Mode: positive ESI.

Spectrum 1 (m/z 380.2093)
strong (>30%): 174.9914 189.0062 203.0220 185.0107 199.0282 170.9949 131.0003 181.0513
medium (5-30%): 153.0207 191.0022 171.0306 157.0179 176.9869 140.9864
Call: Likely metal adduct ion. tR 714 s.

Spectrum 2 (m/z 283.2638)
strong (>30%): 121.1018 [C9H13+] 93.0698 [C7H9+] 107.0868 [C8H11+] 97.0659 [C6H9O+] 95.0872 [C7H11+] 109.1006 [C8H13+] 149.1329 [C11H17+] 135.1189 91.0557 [C7H7+] 97.1014 [C7H13+]
medium (5-30%): 139.1129 [C9H15O+] 111.0823 125.0975 [C8H13O+] 177.1638
Call: Likely formula C18H34O2 ([M+H]+, ion C18H35O2+). Likely class: Fatty Acyls. tR 715 s.

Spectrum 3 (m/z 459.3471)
strong (>30%): 165.0928 [C10H13O2+]
medium (5-30%): 205.1235 [C13H17O2+] 166.0950 177.0928 [C11H13O2+] 149.0985 137.0993 414.3481 231.1392 [C15H19O2+] 164.0849 203.1068 [C13H15O2+] 191.1049 163.1138 [C11H15O+]
weak (<5%): 245.1489 413.3353
Call: Likely formula C29H46O4 ([M+H]+, ion C29H47O4+). Likely class: Prenol lipids. tR 732 s.
Chance of each structure for C29H46O4 [M+H]+: CC(=CCCC(C)CCCC(C)CCCC1(C)CCc2c(C)c(O)c(C)c(C)c2O1)C(=O)O (in silico) (0.13); Cc1c(C)c2c(c(C=O)c1O)CCC(C)(C(=O)CCC(C)CCCC(C)CCCC(C)C)O2 (0.10); none of these (0.77)

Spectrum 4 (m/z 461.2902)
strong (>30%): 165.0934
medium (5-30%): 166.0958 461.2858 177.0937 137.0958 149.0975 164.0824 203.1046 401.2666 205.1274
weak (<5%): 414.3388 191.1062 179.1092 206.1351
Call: Ion formula probably C27H41O6+. The call may need more than this one scan. Some main peaks are unassigned, so the spectrum may be mixed. tR 735 s.

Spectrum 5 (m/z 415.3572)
strong (>30%): 151.0765 [C9H11O2+]
medium (5-30%): 191.1078 [C12H15O2+] 152.0801 177.0921 [C11H13O2+] 205.1230 [C13H17O2+] 123.0807 [C8H11O+]
weak (<5%): 161.1336 273.2214 163.1134 165.0923 255.2107 173.0977
Call: Likely formula C28H46O2 ([M+H]+, ion C28H47O2+). tR 737 s.
Chance of each structure for C28H46O2 [M+H]+: CC(C)=CCCC(C)CCCC(C)CCCC1(C)CCc2cc(O)c(C)c(C)c2O1 (0.25); CC(C)=CCCC(C)CCCC(C)CCCC1(C)CCc2c(C)c(O)cc(C)c2O1 (0.13); none of these (0.62)

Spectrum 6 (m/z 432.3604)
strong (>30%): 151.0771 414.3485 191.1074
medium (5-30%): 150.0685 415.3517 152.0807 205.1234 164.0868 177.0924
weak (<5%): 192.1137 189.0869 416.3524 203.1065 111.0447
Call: Candidate ion formulas, none certain: C26H46N3O2+, score 0.20. tR 737 s.

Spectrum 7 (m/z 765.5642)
strong (>30%): 357.2782 [C24H37O2+] 355.2636 [C24H35O2+]
medium (5-30%): 358.2807 356.2676 309.2567 373.2766 [C24H37O3+] 729.5575 337.2507 374.2770 201.1680 245.1573 261.1885 215.1837 730.5468
Call: Likely formula C48H76O7 ([M+H]+, ion C48H77O7+). Likely class: Steroids and steroid derivatives. This scan alone may not settle the call. tR 739 s.
Chance of each structure for C48H76O7 [M+H]+: CC(CCC(=O)OC1CCC2(C)C(CCC3C2CC(O)C2(C)C(C(C)CCC(=O)O)CCC32)C1)C1CCC2C3CCC4CC(O)CCC4(C)C3CC(=O)C12C (0.11); CC(CCC(=O)OC1CCC2(C)C(C1)CC(O)C1C2CCC2(C)C(C(C)CCC(=O)O)CCC12)C1CCC2C3C(=O)CC4CC(O)CCC4(C)C3CCC12C (0.06); none of these (0.83)

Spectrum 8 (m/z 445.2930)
strong (>30%): 445.2922 [C25H42NaO5+ precursor]
medium (5-30%): 385.2728 [C23H38NaO3+ (loss of C2H4O2)] 165.0868 303.2663 [C19H36NaO+] 95.0888 386.2824 109.1029 [C8H13+] 81.0726 145.0948
weak (<5%): 123.0820 [C8H11O+] 151.0098 107.0494 [C7H7O+] 282.2336 189.1772
Call: Ion formula probably C25H42NaO5+. tR 743 s.

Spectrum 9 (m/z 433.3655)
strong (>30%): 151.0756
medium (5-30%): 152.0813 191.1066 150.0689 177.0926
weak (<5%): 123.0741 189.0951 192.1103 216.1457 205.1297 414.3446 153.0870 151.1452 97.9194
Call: Candidate ion formulas, none certain: C28H49O3+, score 0.34. tR 754 s.

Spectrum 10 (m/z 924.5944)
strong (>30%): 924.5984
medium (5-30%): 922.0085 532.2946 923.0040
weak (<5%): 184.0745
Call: Ion formula probably C50H87NO12P+. tR 780 s.

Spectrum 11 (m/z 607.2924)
strong (>30%): 607.2917 [C36H39N4O5+ precursor]
medium (5-30%): 547.2698 [C34H35N4O3+ (loss of C2H4O2)] 548.2792 473.2317 [C30H33O5+] 549.2706 460.2340 277.2173 [C18H29O2+] 241.1581 323.1444 [C24H19O+] 179.1119 459.2105 [C31H27N2O2+]
Call: Ion formula probably C36H39N4O5+. This scan alone may not settle the call. tR 787 s.

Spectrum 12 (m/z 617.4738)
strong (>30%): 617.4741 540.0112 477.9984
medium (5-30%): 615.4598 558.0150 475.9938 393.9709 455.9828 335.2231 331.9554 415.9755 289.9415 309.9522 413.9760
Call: Ion formula probably C36H66NaO6+. This scan alone may not settle the call. Some main peaks are unassigned, so the spectrum may be mixed. tR 790 s.

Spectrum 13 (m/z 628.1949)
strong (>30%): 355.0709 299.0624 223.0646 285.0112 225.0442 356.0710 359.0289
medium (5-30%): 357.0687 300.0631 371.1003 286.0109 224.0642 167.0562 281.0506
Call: Likely siloxane background ion. tR 793 s.

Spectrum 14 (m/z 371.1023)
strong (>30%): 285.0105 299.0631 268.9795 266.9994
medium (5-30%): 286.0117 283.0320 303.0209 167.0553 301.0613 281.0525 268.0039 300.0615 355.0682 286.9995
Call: Likely siloxane background ion. tR 793 s.

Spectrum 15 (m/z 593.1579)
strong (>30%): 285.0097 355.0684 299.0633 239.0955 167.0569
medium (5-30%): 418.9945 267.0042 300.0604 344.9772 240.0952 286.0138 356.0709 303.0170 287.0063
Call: Likely siloxane background ion. tR 794 s.

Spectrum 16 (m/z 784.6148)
strong (>30%): 184.0746 [C5H15NO4P+] 357.2794 [C24H37O2+]
medium (5-30%): 358.2809 185.0793
weak (<5%): 221.1557 [C14H21O2+] 359.2851 184.0360 339.2642 782.5482 617.4964 433.2841 124.1141 375.2821 178.0856
Call: Ion formula probably C45H87NO7P+. tR 796 s.

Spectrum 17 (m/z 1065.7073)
strong (>30%): 204.0882 [C8H14NO5+] 264.2699 [C18H34N+] 520.5075
medium (5-30%): 186.0782 [C8H12NO4+] 521.5111 168.0654 [C8H10NO3+] 265.2693 282.2823 [C18H36NO+] 138.0590 502.4981 [C34H64NO+] 844.6132 [C46H86NO12+] 204.0462 503.5048 682.5721
Call: Tentatively CCCCCCCCCCCCCC=CC(O)C(COC1OC(CO)C(OC2OC(CO)C(O)C(OC3OC(CO)C(O)C(O)C3NC(C)=O)C2O)C(O)C1O)NC(=O)CCCCCCCCCCCCCCC or a related isomer (C54H100N2O18, [M+H]+). Likely class: Sphingolipids. tR 826 s.
Chance of each structure for C54H100N2O18 [M+H]+: CCCCCCCCCCCCCC=CC(O)C(COC1OC(CO)C(OC2OC(CO)C(O)C(OC3OC(CO)C(O)C(O)C3NC(C)=O)C2O)C(O)C1O)NC(=O)CCCCCCCCCCCCCCC (0.09); GA2 d18:1/16:0, CCCCCCCCCCCCCC=CC(O)C(COC1OC(CO)C(OC2OC(CO)C(OC3OC(CO)C(O)C(O)C3NC(C)=O)C(O)C2O)C(O)C1O)NC(=O)CCCCCCCCCCCCCCC (0.09); none of these (0.82)

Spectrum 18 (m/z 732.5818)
strong (>30%): 414.3009 [C26H40NO3+]
medium (5-30%): 339.2698 [C24H35O+] 415.3023 184.0732 [C9H12O4+•] 215.1784 619.4716 [C41H63O4+] 340.2689 321.2573 [C24H33+] 620.4702 201.1615 416.3041 306.2103 [C18H28NO3+] 211.1518 243.2142
Call: Likely formula C44H77NO7 ([M+H]+, ion C44H78NO7+). tR 828 s.
Chance of each structure for C44H77NO7 [M+H]+: CCCCCCC(O)CCCCCCCCCCC(=O)OC1CCC2(C)C(CCC3C2CC(O)C2(C)C(C(C)CCC(=O)NCC(=O)O)CCC32)C1 (in silico) (0.16); none of these (0.84)

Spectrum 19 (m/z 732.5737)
strong (>30%): 414.3003
medium (5-30%): 415.3014 339.2646 321.2583 [C24H33+] 215.1822 [C16H23+] 184.0773 [C12H10NO+] 158.0793 211.1481 [C16H19+] 340.2710 229.1609 [C16H21O+] 252.1633 243.2122 [C18H27+] 201.1673 133.1006
Call: Likely formula C44H77NO7 ([M+H]+, ion C44H78NO7+). tR 829 s.
Chance of each structure for C44H77NO7 [M+H]+: CCCCCCC(O)CCCCCCCCCCC(=O)OC1CCC2(C)C(CCC3C2CC(O)C2(C)C(C(C)CCC(=O)NCC(=O)O)CCC32)C1 (in silico) (0.16); none of these (0.84)

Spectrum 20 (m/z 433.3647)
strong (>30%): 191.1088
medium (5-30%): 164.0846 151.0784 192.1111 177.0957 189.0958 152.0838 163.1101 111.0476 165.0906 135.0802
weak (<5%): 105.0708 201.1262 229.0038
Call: Candidate ion formulas, none certain: C28H49O3+, score 0.15. tR 832 s.

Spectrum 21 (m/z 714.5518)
strong (>30%): 262.2540 [C18H32N+]
medium (5-30%): 263.2586 280.2666 [C18H34NO+] 516.4781 [C34H62NO2+] 250.2531 [C17H32N+] 534.4880 [C34H64NO3+] 233.2254
weak (<5%): 517.4850 [C31H65O5+] 272.2606 [C16H34NO2+] 504.4770 518.4927 535.4891 245.2325 281.2688
Call: Likely formula C40H75NO9 ([M+H]+, ion C40H76NO9+). Likely class: Sphingolipids. tR 846 s.

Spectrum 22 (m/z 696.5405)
strong (>30%): 262.2547 [C18H32N+]
medium (5-30%): 516.4758 522.5288 [C34H68NO2+] 93.0724 280.2640 [C18H34NO+] 263.2567 552.5300 523.5188 184.0773 [C12H10NO+] 696.5345 553.5337 [C39H69O+] 694.5325 518.4875 236.2383 [C16H30N+]
Call: Tentatively the lipid HexCer 34:3;O2 (C40H73NO8, [M+H]+). tR 847 s.

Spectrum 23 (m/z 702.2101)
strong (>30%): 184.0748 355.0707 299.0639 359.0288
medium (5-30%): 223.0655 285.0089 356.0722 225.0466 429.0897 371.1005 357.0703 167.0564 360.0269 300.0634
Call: Likely siloxane background ion. tR 864 s.

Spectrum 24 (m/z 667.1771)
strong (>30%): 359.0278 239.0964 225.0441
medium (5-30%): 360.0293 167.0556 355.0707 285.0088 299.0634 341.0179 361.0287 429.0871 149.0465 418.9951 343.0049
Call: Likely siloxane background ion. tR 866 s.

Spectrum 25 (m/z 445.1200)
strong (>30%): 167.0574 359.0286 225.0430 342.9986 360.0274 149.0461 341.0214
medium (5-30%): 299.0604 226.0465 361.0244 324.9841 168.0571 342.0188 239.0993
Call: Likely siloxane background ion. tR 866 s.

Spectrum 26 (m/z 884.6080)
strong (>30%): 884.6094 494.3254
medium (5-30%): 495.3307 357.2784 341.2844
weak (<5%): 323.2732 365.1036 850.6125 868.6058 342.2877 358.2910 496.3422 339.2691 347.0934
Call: Tentatively the lipid Hex2Cer 34:1;O2 (C46H87NO13, [M+Na]+). Another ion of the same compound would help confirm this. tR 868 s.

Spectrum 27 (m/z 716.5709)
strong (>30%): 264.2682 [C18H34N+]
medium (5-30%): 518.4891 [C38H62+•] 252.2681 [C17H34N+] 265.2687 282.2829 253.2714 519.4969 [C38H63+] 506.4838 283.2843 247.2461 536.5089 [C34H66NO3+] 433.2594 507.4979 [C37H63+] 520.4986
Call: Likely formula C40H77NO9 ([M+H]+, ion C40H78NO9+). Likely class: Sphingolipids. tR 890 s.

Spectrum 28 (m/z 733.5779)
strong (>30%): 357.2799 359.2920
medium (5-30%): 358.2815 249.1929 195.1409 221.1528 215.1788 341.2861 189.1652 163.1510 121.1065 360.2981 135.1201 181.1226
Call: Ion formula probably C48H77O5+. This scan alone may not settle the call. tR 910 s.

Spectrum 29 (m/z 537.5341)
strong (>30%): 282.2799 [C18H36NO+]
medium (5-30%): 283.2830 281.2955 [C18H37N2+] 299.3048
weak (<5%): 300.3083 284.2911
Call: Tentatively N-[2-(hexadecanoylamino)ethyl]hexadecanamide, CCCCCCCCCCCCCCCC(=O)NCCNC(=O)CCCCCCCCCCCCCCC or a related isomer (C34H68N2O2, [M+H]+). tR 911 s.
Chance of each structure for C34H68N2O2 [M+H]+: N-[2-(hexadecanoylamino)ethyl]hexadecanamide, CCCCCCCCCCCCCCCC(=O)NCCNC(=O)CCCCCCCCCCCCCCC (0.50); none of these (0.50)

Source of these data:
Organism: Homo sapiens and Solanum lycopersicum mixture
Mass spectrometer: maXis
Serum percent: 75
Material: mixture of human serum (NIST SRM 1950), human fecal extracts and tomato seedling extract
Extract: 70/30 methanol/water, SPE Oasis HLB
Title: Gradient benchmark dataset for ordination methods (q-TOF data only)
